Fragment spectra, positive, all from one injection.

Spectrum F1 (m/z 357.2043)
55.0548 / 13 = C4H7+
57.0339 / 18 = C3H5O+
69.0323 / 51
73.0463 / 16
127.0539 / 62 = C10H7+
128.0622 / 100 = C10H8+•
129.0689 / 34 = C10H9+
130.0742 / 18
141.0678 / 17
142.0771 / 46 = C11H10+•
143.0843 / 49
147.0818 / 19
153.0704 / 6 = C12H9+
168.0922 / 21 = C13H12+•
183.1194 / 11
185.1002 / 13
186.1001 / 20 = C11H15NaO+•
278.1631 / 11
Best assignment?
Tentative composition C20H30NaO4+. This scan alone may not settle the call. tR 451 s.

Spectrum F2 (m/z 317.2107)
55.0535 / 58 = C4H7+
71.0473 / 10
81.0714 / 36
92.0576 / 38
97.0644 / 25 = C6H9O+
106.0708 / 48
107.0862 / 100 = C8H11+
119.0859 / 35 = C9H11+ (loss of C11H18O3)
125.0956 / 6 = C8H13O+ (loss of C12H16O2)
147.0783 / 23
147.1872 / 6
159.1174 / 28 = C12H15+ (loss of C8H14O3)
161.1318 / 53 = C12H17+ (loss of C8H12O3)
175.1125 / 43 = C12H15O+ (loss of C8H14O2)
184.1223 / 17
203.1081 / 8
225.1618 / 16
239.0404 / 16
Identity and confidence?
C20H29O3+; most likely C20H28O3 as [M+H]+. No structure assigned. Class: Prenol lipids. tR 452 s.
Candidates for C20H28O3 [M+H]+, with the chance of each: Petasin, C=C(C)C1CC2(C)C(=CC1=O)CCC(OC(=O)C(C)=CC)C2C: 0.39; C=C(COC(=O)C(C)=CC)C1CC2(C)C(=CC1=O)CCCC2C: 0.09; C=C(C)C1CC(=O)C2=CCCC(C)C2(C)C1OC(=O)C(C)=CC: 0.08; Isopetasin, CC=C(C)C(=O)OC1CCC2=CC(=O)C(=C(C)C)CC2(C)C1C: 0.04; other: 0.40

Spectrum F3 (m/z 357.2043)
55.0559 / 32
67.0550 / 22 = C5H7+
73.0476 / 24
78.0458 / 21 = C6H6+•
91.0544 / 44 = C7H7+
105.0695 / 20 = C8H9+
111.0447 / 24 = C6H7O2+
128.0633 / 100
129.0697 / 27 = C10H9+
137.0969 / 20 = C9H13O+
141.0730 / 32
142.0782 / 42 = C11H10+•
143.0817 / 32
144.0889 / 53
153.0692 / 22 = C12H9+
157.1005 / 22 = C12H13+
171.0801 / 28 = C12H11O+ (loss of C8H19NaO3)
185.0970 / 44 = C13H13O+ (loss of C7H17NaO3)
Identity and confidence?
C20H30NaO4+; most likely C20H30O4 as [M+Na]+. No structure assigned. This scan alone may not settle the call. tR 448 s.

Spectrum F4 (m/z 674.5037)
57.0333 / 11 = C3H5O+
59.0494 / 100 = C3H7O+
90.9763 / 13
174.1279 / 63 = C12H16N+
175.0423 / 13
175.1275 / 32
234.1041 / 15 = C17H14O+•
347.2456 / 17 = C21H33NO3+•
Best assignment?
Tentative composition C33H72NO12+. This scan alone may not settle the call. tR 450 s.

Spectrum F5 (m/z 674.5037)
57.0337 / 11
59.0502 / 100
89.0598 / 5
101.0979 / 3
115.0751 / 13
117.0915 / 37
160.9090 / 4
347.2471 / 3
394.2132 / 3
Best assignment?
The ion is C33H72NO12+. tR 449 s.

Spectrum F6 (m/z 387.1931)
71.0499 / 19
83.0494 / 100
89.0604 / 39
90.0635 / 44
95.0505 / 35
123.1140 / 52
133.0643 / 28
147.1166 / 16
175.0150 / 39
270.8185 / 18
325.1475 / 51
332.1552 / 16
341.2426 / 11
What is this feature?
Tentative composition C21H27N2O5+. This scan alone may not settle the call. tR 451 s.

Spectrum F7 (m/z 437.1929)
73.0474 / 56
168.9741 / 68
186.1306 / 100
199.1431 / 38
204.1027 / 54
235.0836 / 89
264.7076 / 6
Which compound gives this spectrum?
Tentative composition C24H30NaO6+. This scan alone may not settle the call. Much of the strong signal is not assigned to this ion. tR 448 s.

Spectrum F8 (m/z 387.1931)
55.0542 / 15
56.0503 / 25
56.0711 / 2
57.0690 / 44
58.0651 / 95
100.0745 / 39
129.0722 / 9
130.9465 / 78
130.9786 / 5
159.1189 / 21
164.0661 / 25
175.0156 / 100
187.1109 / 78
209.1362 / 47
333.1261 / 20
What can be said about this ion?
Tentative composition C21H27N2O5+. This scan alone may not settle the call. tR 451 s.

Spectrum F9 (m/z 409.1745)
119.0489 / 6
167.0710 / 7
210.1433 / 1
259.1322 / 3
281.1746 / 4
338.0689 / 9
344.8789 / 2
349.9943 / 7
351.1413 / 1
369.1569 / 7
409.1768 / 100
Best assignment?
Tentative composition C19H31NaO6P+. This ion alone may not settle the call. tR 452 s.

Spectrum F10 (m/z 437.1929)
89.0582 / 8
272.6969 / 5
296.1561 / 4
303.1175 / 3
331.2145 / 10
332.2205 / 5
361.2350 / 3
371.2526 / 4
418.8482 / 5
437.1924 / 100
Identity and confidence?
Tentative composition C24H30NaO6+. This scan alone may not settle the call. tR 451 s.

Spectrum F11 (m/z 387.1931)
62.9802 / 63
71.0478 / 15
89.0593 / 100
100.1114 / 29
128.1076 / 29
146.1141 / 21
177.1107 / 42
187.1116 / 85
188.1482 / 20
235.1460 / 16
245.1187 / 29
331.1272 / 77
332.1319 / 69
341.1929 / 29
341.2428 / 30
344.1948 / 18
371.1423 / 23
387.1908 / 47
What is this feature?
Tentative composition C19H32O6P+. This scan alone may not settle the call. tR 450 s.

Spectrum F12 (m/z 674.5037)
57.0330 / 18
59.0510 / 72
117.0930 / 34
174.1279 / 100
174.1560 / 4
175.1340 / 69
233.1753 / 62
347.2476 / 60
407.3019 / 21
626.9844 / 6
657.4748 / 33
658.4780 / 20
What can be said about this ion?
Tentative composition C33H72NO12+. tR 450 s.

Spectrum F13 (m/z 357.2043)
69.0696 / 16 = C5H9+
81.0685 / 18
83.0846 / 11 = C6H11+
85.0279 / 12 = C4H5O2+
95.0859 / 12 = C7H11+
129.0720 / 12
130.0721 / 14
143.0854 / 56 = C11H11+
149.0950 / 13 = C10H13O+
157.1005 / 26 = C12H13+
158.0663 / 11
159.1142 / 15
171.0804 / 12 = C12H11O+ (loss of C10H18O3)
173.0954 / 23 = C12H13O+ (loss of C10H16O3)
183.1157 / 13 = C14H15+ (loss of C8H14O4)
185.0959 / 100 = C13H13O+ (loss of C9H16O3)
186.0995 / 16
339.1934 / 19 = C22H27O3+ (loss of H2O)
Which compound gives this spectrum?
Tentative composition C22H29O4+. tR 449 s.

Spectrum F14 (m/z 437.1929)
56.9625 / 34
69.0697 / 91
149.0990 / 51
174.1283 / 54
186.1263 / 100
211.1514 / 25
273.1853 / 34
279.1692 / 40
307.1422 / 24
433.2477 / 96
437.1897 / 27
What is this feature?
Tentative composition C24H30NaO6+. This scan alone may not settle the call. tR 451 s.

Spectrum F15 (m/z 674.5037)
59.0489 / 41 = C3H7O+
99.0804 / 19 = C6H11O+
101.0977 / 9
117.0911 / 100 = C6H13O2+
161.1181 / 23
174.1299 / 28
175.1310 / 17
177.1138 / 5
188.1043 / 26
204.9172 / 8
233.1761 / 19 = C15H23NO+•
347.2479 / 13
367.2725 / 10 = C21H37NO4+•
371.2473 / 13
371.4507 / 6
505.3386 / 7
657.4813 / 6 = C33H69O12+ (loss of NH3)
674.5134 / 26
Annotation?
Likely PPG (11), CC(O)COC(C)COC(C)COC(C)COC(C)COC(C)COC(C)COC(C)COC(C)COC(C)COC(C)CO (C33H68O12, [M+NH4]+). tR 449 s.
Candidates for C33H68O12 [M+NH4]+, with the chance of each: PPG (11), CC(O)COC(C)COC(C)COC(C)COC(C)COC(C)COC(C)COC(C)COC(C)COC(C)COC(C)CO: 0.83; other: 0.17

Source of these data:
MS platform: 6545 Q-TOF LC/MS
Study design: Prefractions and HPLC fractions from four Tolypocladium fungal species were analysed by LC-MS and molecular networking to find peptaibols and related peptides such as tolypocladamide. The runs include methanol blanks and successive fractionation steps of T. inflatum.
Sample metadata: run type: blank
Data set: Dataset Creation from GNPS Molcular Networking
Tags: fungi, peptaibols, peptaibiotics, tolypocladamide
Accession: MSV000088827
